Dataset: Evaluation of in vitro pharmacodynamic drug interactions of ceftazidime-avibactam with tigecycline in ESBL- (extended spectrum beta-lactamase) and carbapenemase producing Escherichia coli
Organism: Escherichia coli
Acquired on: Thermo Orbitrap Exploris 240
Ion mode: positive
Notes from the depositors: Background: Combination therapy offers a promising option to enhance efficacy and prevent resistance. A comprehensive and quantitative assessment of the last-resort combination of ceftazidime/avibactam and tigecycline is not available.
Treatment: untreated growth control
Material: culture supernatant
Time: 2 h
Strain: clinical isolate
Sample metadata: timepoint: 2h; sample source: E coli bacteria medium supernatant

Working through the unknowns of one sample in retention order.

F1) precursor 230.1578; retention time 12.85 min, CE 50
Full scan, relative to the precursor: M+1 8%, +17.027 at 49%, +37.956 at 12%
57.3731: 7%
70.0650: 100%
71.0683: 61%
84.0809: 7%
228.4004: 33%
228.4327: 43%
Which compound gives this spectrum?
The ion is C11H21N2O3+. What was isolated is the M+1 isotope of that ion.

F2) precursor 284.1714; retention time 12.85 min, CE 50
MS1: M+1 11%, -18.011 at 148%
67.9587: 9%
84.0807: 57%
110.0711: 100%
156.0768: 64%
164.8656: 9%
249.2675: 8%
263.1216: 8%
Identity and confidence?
[M+H]+ of C12H21N5O3; probably lysylhistidine, NCCCCC(N)C(=O)NC(Cc1cnc[nH]1)C(=O)O or a near isomer. Likely class: Carboxylic acids and derivatives.
Structure candidates for C12H21N5O3 [M+H]+, most likely first: lysylhistidine, NCCCCC(N)C(=O)NC(Cc1cnc[nH]1)C(=O)O 71%; none of these 29%

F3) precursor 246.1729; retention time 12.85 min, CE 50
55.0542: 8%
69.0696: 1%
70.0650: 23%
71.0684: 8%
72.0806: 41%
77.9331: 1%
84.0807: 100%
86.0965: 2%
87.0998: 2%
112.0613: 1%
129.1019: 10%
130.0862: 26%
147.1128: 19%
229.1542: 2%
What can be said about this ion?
Small ions: 84.0807 C5H10N+, 72.0806 C4H10N+, 70.0650 C4H8N+, 55.0542 C4H7+. Commonly read as 84.0807 (lysine or pipecolate immonium), 70.0650 (proline immonium), though other structures fit. The spectrum may be mixed.

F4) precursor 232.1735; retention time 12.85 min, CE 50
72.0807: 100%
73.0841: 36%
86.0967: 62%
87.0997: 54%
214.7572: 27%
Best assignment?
Tentatively ValylIsoleucine, CCC(C)C(NC(=O)C(N)C(C)C)C(=O)O or a related isomer (C11H22N2O3, [M+H]+). Likely class: Carboxylic acids and derivatives. What was isolated is the M+1 isotope of that ion.

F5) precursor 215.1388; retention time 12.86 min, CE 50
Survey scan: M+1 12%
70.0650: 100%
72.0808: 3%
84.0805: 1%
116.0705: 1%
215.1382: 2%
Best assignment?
[M+H]+ of C10H18N2O3; probably H-Pro-Val-OH, CC(C)C(NC(=O)C1CCCN1)C(=O)O or a near isomer. Likely class: Carboxylic acids and derivatives.
Structure candidates for C10H18N2O3 [M+H]+, most likely first: H-Pro-Val-OH, CC(C)C(NC(=O)C1CCCN1)C(=O)O 78%; none of these 22%

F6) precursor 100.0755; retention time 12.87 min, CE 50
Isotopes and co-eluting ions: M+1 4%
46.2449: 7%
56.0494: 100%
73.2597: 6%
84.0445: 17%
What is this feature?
The ion is C5H10NO+.

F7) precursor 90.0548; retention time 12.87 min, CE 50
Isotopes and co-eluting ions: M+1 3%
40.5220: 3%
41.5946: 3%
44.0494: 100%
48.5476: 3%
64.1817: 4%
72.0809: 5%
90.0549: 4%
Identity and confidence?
Tentatively Alanine, CC(N)C(=O)O (C3H7NO2, [M+H]+). Likely class: Carboxylic acids and derivatives.
Structure candidates for C3H7NO2 [M+H]+, most likely first: Alanine, CC(N)C(=O)O 51%; Sarcosine, CNCC(=O)O 13%; none of these 36%

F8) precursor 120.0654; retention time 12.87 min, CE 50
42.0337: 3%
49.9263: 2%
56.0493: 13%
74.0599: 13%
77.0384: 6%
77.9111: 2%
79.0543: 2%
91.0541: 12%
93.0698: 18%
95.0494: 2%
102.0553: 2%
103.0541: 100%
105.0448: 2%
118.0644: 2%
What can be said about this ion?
The ion is C4H10NO3+. The spectrum may be mixed.

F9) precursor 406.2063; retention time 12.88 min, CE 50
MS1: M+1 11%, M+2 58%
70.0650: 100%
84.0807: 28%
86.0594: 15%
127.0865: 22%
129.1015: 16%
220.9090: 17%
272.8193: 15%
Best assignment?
Small ions: 127.0865 C6H11N2O+, 84.0807 C5H10N+, 70.0650 C4H8N+. Commonly read as 84.0807 (lysine or pipecolate immonium), 70.0650 (proline immonium), though other structures fit.

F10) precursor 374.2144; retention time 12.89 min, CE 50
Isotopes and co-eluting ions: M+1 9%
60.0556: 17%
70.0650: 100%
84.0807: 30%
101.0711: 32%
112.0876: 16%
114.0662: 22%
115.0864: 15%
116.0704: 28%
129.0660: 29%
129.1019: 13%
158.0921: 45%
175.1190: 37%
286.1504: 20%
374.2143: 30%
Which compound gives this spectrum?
Ion C14H28N7O5+, likely [M+H]+ of C14H27N7O5; structure open. Likely class: Polypeptides.

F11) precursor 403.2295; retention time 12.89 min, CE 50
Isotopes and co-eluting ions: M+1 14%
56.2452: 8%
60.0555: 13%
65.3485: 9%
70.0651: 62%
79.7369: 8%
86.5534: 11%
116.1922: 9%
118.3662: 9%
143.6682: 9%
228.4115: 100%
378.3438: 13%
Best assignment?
The ion is C16H31N6O6+. This scan alone may not settle the call. Much of the strong signal is not assigned to this ion.

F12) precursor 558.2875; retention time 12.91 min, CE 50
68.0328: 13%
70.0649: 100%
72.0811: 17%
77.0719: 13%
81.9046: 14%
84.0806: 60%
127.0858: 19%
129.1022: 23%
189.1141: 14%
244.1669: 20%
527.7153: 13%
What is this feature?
Tentative composition C23H40N7O9+. The call may need more than this one scan.

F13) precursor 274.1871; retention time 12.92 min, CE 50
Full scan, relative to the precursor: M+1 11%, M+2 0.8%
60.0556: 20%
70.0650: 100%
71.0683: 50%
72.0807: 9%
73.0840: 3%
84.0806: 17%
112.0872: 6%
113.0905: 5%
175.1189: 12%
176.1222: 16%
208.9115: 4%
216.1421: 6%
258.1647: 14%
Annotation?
Ion C11H24N5O3+, likely [M+H]+ of C11H23N5O3; structure open. Likely class: Carboxylic acids and derivatives.

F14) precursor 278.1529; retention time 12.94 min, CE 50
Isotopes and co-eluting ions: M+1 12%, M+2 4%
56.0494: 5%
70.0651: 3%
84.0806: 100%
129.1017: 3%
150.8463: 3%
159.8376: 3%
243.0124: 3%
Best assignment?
Tentatively Lys-Met, CSCCC(NC(=O)C(N)CCCCN)C(=O)O or a related isomer (C11H23N3O3S, [M+H]+). Likely class: Carboxylic acids and derivatives.
Structure candidates for C11H23N3O3S [M+H]+, most likely first: Lys-Met, CSCCC(NC(=O)C(N)CCCCN)C(=O)O 33%; methionyllysine, CSCCC(N)C(=O)NC(CCCCN)C(=O)O 5%; none of these 62%

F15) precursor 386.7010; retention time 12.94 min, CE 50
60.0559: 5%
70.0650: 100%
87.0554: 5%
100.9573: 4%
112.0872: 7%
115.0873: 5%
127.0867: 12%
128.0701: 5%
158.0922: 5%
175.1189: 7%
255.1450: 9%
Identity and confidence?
Small ions: 158.0922 C6H12N3O2+, 128.0701 C6H10NO2+, 127.0867 C6H11N2O+, 112.0872 C5H10N3+, 70.0650 C4H8N+. Commonly read as 70.0650 (proline immonium), though other structures fit. The spectrum may be mixed.

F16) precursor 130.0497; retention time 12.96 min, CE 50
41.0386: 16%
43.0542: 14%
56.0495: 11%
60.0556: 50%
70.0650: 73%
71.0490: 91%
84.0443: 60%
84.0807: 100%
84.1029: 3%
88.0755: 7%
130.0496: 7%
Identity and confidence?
Peaks explained: 84.0443 C4H6NO+, 71.0490 C4H7O+, 43.0542 C3H7+, 41.0386 C3H5+. The ion is C5H8NO3+. Likely class: Carboxylic acids and derivatives. May be an in-source fragment. The spectrum may be mixed.

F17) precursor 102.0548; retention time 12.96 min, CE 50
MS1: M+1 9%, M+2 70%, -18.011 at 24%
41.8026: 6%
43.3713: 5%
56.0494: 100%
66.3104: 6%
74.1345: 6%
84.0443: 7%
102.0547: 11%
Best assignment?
Fragments: 84.0443 C4H6NO+, 56.0494 C3H6N+. The ion is C4H8NO2+. May be an in-source fragment.

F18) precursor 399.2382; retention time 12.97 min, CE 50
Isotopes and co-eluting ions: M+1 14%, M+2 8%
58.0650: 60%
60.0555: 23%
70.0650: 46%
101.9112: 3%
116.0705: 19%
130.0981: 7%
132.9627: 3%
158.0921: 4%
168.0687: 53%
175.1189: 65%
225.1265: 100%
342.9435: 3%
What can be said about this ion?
Candidate ion formulas, none certain: C22H31N4O3+, score 0.49. Small ions: 116.0705 C5H10NO2+, 70.0650 C4H8N+, 58.0650 C3H8N+. Commonly read as 70.0650 (proline immonium), though other structures fit.

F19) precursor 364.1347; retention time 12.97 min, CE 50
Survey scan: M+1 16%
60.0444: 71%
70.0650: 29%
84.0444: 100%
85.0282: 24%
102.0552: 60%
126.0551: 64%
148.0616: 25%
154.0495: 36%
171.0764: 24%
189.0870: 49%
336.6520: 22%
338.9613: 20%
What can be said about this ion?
Fragments: 189.0870 C7H13N2O4+, 154.0495 C7H8NO3+, 126.0551 C6H8NO2+, 102.0552 C4H8NO2+, 84.0444 C4H6NO+, 60.0444 C2H6NO+. Tentatively Ser-Glu-Glu, NC(CO)C(=O)NC(CCC(=O)O)C(=O)NC(CCC(=O)O)C(=O)O or a related isomer (C13H21N3O9, [M+H]+).
Structure candidates for C13H21N3O9 [M+H]+, most likely first: Ser-Glu-Glu, NC(CO)C(=O)NC(CCC(=O)O)C(=O)NC(CCC(=O)O)C(=O)O 62%; none of these 38%

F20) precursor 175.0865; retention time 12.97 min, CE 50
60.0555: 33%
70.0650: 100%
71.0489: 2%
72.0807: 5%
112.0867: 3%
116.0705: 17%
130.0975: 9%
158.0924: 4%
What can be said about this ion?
No confident match or formula. The spectrum may be mixed.

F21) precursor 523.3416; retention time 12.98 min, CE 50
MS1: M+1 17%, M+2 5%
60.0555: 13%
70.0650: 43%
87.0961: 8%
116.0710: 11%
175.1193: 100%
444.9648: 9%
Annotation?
Candidate ion formulas, none certain: C27H48N4O4P+, score 0.17. Small ions: 70.0650 C4H8N+. Commonly read as 70.0650 (proline immonium), though other structures fit.

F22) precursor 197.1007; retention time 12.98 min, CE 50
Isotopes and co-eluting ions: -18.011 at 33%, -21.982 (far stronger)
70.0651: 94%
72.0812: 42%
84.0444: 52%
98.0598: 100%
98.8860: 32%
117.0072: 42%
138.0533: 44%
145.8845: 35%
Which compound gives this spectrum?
Tentatively Arginine, NC(N)=NCCCC(N)C(=O)O (C6H14N4O2, [M+Na]+). Likely class: Carboxylic acids and derivatives. This scan alone may not settle the call.
Structure candidates for C6H14N4O2 [M+Na]+, most likely first: Arginine, NC(N)=NCCCC(N)C(=O)O 52%; none of these 48%

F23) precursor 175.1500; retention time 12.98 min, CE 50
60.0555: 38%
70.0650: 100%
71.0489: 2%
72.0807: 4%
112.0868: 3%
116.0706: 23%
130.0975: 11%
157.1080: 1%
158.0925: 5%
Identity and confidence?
No confident match or formula. The spectrum may be mixed.

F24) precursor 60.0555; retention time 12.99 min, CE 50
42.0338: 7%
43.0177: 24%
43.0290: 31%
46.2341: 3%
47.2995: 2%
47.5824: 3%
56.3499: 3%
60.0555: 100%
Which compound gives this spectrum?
The ion is CH6N3+. May be an in-source fragment.

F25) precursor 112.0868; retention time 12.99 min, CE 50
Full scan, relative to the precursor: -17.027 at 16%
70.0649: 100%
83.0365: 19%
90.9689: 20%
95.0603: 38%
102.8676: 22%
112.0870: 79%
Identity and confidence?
Candidate ion formulas, none certain: C5H10N3+, score 0.88. Top candidate: [M+H]+ of C5H9N3. Assuming C5H10N3+: assigned ions: 95.0603 C5H7N2+, 70.0649 C4H8N+. Neutral losses: NH3 to 95.0603.

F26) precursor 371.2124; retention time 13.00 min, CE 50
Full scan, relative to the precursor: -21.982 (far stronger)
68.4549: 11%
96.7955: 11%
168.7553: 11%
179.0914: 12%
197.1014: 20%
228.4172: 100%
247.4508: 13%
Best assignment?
The ion is C12H28N8NaO4+. Much of the strong signal is not assigned to this ion.

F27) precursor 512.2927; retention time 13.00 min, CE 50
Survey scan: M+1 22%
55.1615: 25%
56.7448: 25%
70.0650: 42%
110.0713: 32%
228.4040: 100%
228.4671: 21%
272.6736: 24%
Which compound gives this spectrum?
Tentative composition C21H38N9O6+. This scan alone may not settle the call. Much of the strong signal is not assigned to this ion.

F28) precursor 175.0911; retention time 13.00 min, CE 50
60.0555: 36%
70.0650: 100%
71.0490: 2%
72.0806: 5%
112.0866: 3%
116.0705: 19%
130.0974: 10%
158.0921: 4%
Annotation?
Small ions: 70.0650 C4H8N+. Commonly read as 70.0650 (proline immonium), though other structures fit. The spectrum may be mixed.

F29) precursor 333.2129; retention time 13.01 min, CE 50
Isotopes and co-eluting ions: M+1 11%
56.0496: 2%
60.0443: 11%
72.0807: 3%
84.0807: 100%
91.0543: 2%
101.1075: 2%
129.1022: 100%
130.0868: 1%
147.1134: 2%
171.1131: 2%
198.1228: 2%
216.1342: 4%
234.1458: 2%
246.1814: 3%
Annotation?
Tentatively Ser-Lys-Val, CC(C)C(NC(=O)C(CCCCN)NC(=O)C(N)CO)C(=O)O or a related isomer (C14H28N4O5, [M+H]+). Likely class: Polypeptides.
Structure candidates for C14H28N4O5 [M+H]+, most likely first: Ser-Lys-Val, CC(C)C(NC(=O)C(CCCCN)NC(=O)C(N)CO)C(=O)O 57%; none of these 43%
